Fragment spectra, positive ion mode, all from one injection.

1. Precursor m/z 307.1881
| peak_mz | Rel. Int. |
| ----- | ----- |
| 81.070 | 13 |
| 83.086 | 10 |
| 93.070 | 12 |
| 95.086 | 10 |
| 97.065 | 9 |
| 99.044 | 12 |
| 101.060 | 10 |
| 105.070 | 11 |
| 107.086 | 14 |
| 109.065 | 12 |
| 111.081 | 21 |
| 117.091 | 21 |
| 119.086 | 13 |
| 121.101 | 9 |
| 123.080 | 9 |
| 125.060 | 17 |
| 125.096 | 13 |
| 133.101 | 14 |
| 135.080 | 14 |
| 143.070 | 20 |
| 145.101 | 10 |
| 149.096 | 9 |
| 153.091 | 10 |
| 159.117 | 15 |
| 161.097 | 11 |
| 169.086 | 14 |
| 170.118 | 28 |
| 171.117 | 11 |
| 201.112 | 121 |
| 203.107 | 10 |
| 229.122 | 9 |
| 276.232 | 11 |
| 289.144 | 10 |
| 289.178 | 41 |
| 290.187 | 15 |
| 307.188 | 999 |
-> Tentative composition C16H28NaO4+. Estimated probability 0.54. Elutes at 7.9 min.
Annotated peaks: 307.188 C16H28NaO4+ precursor; 289.178 C16H26NaO3+; 201.112 C10H17O4+; 171.117 C13H15+; 169.086 C9H13O3+; 161.097 C11H13O+; 159.117 C12H15+; 153.091 C9H13O2+; 149.096 C10H13O+; 145.101 C11H13+; 143.070 C7H11O3+; 135.080 C9H11O+; 133.101 C10H13+; 125.096 C8H13O+; 125.060 C7H9O2+; 123.080 C8H11O+; 121.101 C9H13+; 119.086 C9H11+; 117.091 C6H13O2+; 111.081 C7H11O+; 109.065 C7H9O+; 107.086 C8H11+; 105.070 C8H9+; 101.060 C5H9O2+; 99.044 C5H7O2+; 97.065 C6H9O+; 95.086 C7H11+; 93.070 C7H9+; 83.086 C6H11+; 81.070 C6H9+

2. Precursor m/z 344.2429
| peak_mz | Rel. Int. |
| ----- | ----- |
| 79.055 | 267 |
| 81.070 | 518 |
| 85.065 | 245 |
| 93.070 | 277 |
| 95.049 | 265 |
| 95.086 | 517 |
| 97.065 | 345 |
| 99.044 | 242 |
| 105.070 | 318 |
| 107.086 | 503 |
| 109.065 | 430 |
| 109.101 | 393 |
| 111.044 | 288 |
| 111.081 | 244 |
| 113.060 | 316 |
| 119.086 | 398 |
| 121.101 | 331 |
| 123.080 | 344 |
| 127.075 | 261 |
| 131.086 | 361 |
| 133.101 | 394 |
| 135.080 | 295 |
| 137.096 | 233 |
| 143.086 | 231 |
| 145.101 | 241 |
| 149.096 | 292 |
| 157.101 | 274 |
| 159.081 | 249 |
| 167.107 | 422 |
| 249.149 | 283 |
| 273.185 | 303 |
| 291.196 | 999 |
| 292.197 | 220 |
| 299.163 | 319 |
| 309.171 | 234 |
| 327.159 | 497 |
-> Candidate ion formulas, none certain: C18H34NO5+ (90% of fragment height). If C18H34NO5+: assigned ions: 291.196 C18H27O3+, 273.185 C18H25O2+, 249.149 C15H21O3+, 167.107 C10H15O2+, 159.081 C11H11O+, 157.101 C12H13+, 149.096 C10H13O+, 145.101 C11H13+, 143.086 C11H11+, 137.096 C9H13O+, 135.080 C9H11O+, 133.101 C10H13+, 131.086 C10H11+, 127.075 C7H11O2+, 123.080 C8H11O+, 121.101 C9H13+, 119.086 C9H11+, 113.060 C6H9O2+, 111.081 C7H11O+, 111.044 C6H7O2+, 109.101 C8H13+, 109.065 C7H9O+, 107.086 C8H11+, 105.070 C8H9+, 99.044 C5H7O2+, 97.065 C6H9O+, 95.086 C7H11+, 95.049 C6H7O+, 93.070 C7H9+, 85.065 C5H9O+, 81.070 C6H9+, 79.055 C6H7+. Elutes at 8.0 min.

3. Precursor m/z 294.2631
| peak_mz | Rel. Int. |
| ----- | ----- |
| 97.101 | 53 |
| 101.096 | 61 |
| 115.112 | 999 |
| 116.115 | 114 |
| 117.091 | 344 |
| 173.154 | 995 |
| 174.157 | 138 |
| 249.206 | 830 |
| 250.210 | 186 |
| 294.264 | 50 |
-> C15H36NO4+; most likely C15H32O4 as [M+NH4]+. No structure assigned. Estimated probability 0.87. Elutes at 8.0 min.
Candidates for C15H32O4 [M+NH4]+, with the chance of each: 1-[2-[2-(2-ethoxypropoxy)propoxy]propoxy]butane, CCCCOCC(C)OCC(C)OCC(C)OCC: 11%; something else: 89%
Annotated peaks: 294.264 C15H36NO4+ precursor; 249.206 C13H29O4+; 117.091 C6H13O2+; 115.112 C7H15O+; 101.096 C6H13O+; 97.101 C7H13+

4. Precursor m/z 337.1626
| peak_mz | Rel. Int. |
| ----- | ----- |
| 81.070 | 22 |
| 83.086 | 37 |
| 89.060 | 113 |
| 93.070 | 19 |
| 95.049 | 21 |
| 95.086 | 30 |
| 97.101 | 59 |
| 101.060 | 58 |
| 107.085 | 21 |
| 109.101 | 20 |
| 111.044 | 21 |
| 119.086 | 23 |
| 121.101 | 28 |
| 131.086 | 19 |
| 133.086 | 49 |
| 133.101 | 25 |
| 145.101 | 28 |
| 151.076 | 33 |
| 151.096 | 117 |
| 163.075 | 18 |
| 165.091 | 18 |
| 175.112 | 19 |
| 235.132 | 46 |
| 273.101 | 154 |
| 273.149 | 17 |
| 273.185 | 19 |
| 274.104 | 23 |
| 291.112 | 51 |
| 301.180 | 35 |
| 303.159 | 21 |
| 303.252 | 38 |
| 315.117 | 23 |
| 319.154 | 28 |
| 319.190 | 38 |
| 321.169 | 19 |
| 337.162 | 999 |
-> Small ions: 151.076 C9H11O2+, 145.101 C11H13+, 133.101 C10H13+, 131.086 C10H11+, 121.101 C9H13+, 119.086 C9H11+, 111.044 C6H7O2+, 109.101 C8H13+, 107.085 C8H11+, 97.101 C7H13+, 95.086 C7H11+, 93.070 C7H9+, 89.060 C4H9O2+, 83.086 C6H11+, 81.070 C6H9+. Commonly read as 89.060 (polyethylene glycol unit), though other structures fit. Elutes at 8.0 min.

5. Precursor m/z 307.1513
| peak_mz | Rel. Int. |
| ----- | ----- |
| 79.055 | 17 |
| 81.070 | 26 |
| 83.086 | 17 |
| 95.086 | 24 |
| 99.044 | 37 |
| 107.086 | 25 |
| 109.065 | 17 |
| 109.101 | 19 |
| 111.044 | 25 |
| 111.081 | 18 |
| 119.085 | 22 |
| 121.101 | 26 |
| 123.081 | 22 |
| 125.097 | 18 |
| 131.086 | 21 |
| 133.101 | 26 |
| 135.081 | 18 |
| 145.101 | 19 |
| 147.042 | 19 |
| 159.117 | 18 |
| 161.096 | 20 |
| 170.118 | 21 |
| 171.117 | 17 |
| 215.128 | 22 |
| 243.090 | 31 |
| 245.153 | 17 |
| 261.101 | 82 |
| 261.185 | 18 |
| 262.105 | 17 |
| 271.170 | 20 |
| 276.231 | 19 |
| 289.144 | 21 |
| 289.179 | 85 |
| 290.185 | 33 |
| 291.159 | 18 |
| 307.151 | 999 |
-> Tentative composition C15H24NaO5+. Estimated probability 0.73. Elutes at 8.0 min.
Candidates for C15H24O5 [M+Na]+, with the chance of each: Dihydroartemisinin, CC1CCC2C(C)C(O)OC3OC4(C)CCC1C32OO4: 6%; CC1CCC2C(C)C(O)OC3OCC4(C)CC1C32OO4: 4%; something else: 90%
Annotated peaks: 307.151 C15H24NaO5+ precursor; 245.153 C14H22NaO2+; 215.128 C11H19O4+; 171.117 C13H15+; 161.096 C11H13O+; 159.117 C12H15+; 147.042 C7H8NaO2+; 145.101 C11H13+; 135.081 C9H11O+; 133.101 C10H13+; 131.086 C10H11+; 125.097 C8H13O+; 123.081 C8H11O+; 121.101 C9H13+; 119.085 C9H11+; 111.081 C7H11O+; 111.044 C6H7O2+; 109.101 C8H13+; 109.065 C7H9O+; 107.086 C8H11+; 99.044 C5H7O2+; 95.086 C7H11+; 83.086 C6H11+; 81.070 C6H9+; 79.055 C6H7+

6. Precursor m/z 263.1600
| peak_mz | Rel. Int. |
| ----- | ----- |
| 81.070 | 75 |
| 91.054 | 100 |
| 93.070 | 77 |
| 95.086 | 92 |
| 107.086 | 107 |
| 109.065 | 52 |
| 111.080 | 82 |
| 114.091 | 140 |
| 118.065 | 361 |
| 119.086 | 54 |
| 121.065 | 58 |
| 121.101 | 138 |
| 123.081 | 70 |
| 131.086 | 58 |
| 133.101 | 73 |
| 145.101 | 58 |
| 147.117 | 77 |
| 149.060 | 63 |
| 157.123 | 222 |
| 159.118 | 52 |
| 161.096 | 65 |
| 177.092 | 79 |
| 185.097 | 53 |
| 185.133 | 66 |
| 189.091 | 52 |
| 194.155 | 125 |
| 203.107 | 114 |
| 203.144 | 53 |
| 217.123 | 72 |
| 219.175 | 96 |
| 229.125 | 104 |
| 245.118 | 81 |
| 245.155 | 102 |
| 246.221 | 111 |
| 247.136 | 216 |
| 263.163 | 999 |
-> Tentative composition C14H24NaO3+. This spectrum alone may not be enough to confirm it. Estimated probability 0.63. Elutes at 8.0 min.
Annotated peaks: 263.163 C14H24NaO3+ precursor; 203.144 C14H19O+; 185.133 C14H17+; 161.096 C11H13O+; 159.118 C12H15+; 157.123 C9H17O2+; 147.117 C11H15+; 145.101 C11H13+; 133.101 C10H13+; 131.086 C10H11+; 123.081 C8H11O+; 121.101 C9H13+; 121.065 C8H9O+; 119.086 C9H11+; 111.080 C7H11O+; 109.065 C7H9O+; 107.086 C8H11+; 95.086 C7H11+; 93.070 C7H9+; 91.054 C7H7+; 81.070 C6H9+

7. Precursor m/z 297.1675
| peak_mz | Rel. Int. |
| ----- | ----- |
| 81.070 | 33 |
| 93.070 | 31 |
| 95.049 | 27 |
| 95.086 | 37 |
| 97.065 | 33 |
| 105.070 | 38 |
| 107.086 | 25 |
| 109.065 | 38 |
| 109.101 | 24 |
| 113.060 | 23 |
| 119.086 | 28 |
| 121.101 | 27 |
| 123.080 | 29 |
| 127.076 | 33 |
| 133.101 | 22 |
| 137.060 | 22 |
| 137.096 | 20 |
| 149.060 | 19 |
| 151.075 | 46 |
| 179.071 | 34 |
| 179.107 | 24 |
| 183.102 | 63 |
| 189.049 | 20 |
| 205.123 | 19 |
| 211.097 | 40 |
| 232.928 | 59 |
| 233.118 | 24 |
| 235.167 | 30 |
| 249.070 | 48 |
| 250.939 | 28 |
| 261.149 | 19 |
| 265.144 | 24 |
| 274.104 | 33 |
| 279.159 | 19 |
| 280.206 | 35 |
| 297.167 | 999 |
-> Tentative composition C14H26NaO5+. This ion alone may not settle the call. Estimated probability 0.88. Elutes at 8.0 min.
Annotated peaks: 297.167 C14H26NaO5+ precursor; 235.167 C13H24NaO2+; 205.123 C13H17O2+; 183.102 C10H15O3+; 179.107 C11H15O2+; 151.075 C9H11O2+; 149.060 C9H9O2+; 137.096 C9H13O+; 137.060 C8H9O2+; 133.101 C10H13+; 127.076 C7H11O2+; 123.080 C8H11O+; 121.101 C9H13+; 119.086 C9H11+; 113.060 C6H9O2+; 109.101 C8H13+; 109.065 C7H9O+; 107.086 C8H11+; 105.070 C8H9+; 97.065 C6H9O+; 95.086 C7H11+; 95.049 C6H7O+; 93.070 C7H9+; 81.070 C6H9+

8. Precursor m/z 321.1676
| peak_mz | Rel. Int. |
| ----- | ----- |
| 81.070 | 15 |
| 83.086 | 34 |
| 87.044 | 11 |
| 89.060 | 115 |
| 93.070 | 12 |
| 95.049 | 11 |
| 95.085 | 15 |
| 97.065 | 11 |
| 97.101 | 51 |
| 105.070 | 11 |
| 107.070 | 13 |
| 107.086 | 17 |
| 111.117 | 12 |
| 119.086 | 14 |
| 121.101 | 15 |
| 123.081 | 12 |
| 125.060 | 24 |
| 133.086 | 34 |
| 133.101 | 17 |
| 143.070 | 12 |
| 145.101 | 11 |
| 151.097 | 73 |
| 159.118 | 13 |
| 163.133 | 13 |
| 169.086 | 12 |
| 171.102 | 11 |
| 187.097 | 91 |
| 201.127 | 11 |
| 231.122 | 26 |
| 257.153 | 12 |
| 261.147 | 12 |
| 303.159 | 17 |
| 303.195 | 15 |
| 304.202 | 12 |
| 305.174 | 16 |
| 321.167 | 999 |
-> Tentative composition C16H26NaO5+. Estimated probability 0.54. Elutes at 8.0 min.
Annotated peaks: 321.167 C16H26NaO5+ precursor; 261.147 C14H22NaO3+; 231.122 C11H19O5+; 201.127 C14H17O+; 187.097 C9H15O4+; 171.102 C9H15O3+; 169.086 C9H13O3+; 163.133 C8H19O3+; 159.118 C12H15+; 151.097 C6H15O4+; 145.101 C11H13+; 143.070 C7H11O3+; 133.101 C10H13+; 133.086 C6H13O3+; 125.060 C7H9O2+; 123.081 C8H11O+; 121.101 C9H13+; 119.086 C9H11+; 111.117 C8H15+; 107.086 C8H11+; 107.070 C4H11O3+; 105.070 C8H9+; 97.101 C7H13+; 97.065 C6H9O+; 95.085 C7H11+; 95.049 C6H7O+; 93.070 C7H9+; 89.060 C4H9O2+; 87.044 C4H7O2+; 83.086 C6H11+; 81.070 C6H9+

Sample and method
Source given for the study: environmental samples
Acquired on: Q Exactive
Study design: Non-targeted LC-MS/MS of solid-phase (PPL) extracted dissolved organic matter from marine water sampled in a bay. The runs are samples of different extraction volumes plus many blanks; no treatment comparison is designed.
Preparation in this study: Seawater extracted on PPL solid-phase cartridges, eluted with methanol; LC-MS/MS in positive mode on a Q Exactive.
Run details: method: positive mode; material: seawater dissolved organic matter; extract: PPL solid-phase extraction
Data set: Marine DOM Hawaii K-Bay Survey
MassIVE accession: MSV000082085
